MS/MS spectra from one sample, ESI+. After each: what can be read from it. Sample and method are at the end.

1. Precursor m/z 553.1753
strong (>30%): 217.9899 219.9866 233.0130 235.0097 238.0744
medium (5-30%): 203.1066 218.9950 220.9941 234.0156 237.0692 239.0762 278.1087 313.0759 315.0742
No confident match or formula. Elutes at 5.2 min.

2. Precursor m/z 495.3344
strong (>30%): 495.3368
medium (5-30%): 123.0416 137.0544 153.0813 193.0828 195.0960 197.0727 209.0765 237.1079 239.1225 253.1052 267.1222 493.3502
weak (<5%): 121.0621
No confident match or formula. Elutes at 5.1 min.

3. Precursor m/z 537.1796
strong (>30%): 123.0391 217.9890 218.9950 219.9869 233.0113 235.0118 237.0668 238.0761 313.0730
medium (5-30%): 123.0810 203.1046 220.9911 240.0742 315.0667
Not annotated. Elutes at 5.5 min.

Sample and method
Organism: Pseudogymnoascus pannorum
Mass spectrometer: impact HD
Preparation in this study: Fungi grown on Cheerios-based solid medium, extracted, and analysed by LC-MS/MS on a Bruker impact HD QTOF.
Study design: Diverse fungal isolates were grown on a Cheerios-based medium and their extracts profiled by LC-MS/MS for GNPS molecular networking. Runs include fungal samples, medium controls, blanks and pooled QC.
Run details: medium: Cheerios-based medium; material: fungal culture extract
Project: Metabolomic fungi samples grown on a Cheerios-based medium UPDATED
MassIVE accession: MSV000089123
